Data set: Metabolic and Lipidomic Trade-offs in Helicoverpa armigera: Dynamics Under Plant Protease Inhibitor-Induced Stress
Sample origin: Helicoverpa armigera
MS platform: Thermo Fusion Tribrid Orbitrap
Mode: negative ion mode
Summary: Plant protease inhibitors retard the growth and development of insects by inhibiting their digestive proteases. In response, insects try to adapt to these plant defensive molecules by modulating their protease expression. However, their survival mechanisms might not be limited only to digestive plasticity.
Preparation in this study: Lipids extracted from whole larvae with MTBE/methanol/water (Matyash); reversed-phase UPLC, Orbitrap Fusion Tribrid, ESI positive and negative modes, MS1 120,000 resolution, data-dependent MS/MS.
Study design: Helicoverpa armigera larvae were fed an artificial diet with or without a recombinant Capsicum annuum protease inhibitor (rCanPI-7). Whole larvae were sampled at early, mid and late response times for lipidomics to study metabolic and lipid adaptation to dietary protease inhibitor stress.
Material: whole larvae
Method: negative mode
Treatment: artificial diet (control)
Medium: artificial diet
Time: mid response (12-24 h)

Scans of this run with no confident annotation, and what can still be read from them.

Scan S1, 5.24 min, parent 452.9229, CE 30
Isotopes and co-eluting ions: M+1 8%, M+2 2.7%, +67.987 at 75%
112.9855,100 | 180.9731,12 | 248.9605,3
Reads as inorganic or metal-containing ion.

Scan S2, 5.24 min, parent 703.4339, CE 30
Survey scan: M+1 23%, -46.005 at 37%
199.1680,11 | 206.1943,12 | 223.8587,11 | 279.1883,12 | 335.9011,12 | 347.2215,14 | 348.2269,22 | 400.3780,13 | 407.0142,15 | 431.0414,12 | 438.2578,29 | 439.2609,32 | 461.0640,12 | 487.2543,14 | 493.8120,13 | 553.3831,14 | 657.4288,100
Composition C40H61O10-; not identified further. The selected precursor is its M+2 isotope peak.

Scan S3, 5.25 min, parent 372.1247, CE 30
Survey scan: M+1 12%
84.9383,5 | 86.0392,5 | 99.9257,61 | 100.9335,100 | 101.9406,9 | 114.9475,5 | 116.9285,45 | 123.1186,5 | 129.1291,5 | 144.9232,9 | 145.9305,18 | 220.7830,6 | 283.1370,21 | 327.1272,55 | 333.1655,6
Formula: undetermined. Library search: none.

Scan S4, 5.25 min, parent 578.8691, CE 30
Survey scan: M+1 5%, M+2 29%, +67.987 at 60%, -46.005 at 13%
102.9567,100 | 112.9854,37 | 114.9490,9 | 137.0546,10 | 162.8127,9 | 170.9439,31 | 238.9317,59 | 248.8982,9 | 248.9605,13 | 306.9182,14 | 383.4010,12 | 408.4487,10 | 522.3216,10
Reads as inorganic or metal-containing ion.

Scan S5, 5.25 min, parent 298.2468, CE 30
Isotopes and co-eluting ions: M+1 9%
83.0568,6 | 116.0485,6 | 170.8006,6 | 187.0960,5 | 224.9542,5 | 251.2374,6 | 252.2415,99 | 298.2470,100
Best ion formula, uncertain: C18H33O3-. The selected precursor is its M+1 isotope peak.

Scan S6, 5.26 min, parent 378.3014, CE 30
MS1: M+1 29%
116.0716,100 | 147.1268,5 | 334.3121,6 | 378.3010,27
A weak lead: FA 18:2 amide of valine, C23H41NO3, [M-H]-.
Peak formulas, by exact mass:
116.0716: C5H10NO2-
334.3121: C22H40NO-
378.3010: C23H40NO3- precursor

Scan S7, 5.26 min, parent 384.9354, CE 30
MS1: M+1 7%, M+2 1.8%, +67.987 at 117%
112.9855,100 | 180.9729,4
Reads as salt cluster ion (C6O6F9Na2-).

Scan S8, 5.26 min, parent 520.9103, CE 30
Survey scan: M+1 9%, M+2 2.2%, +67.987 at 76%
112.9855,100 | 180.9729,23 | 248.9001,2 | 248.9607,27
Reads as inorganic or metal-containing ion.
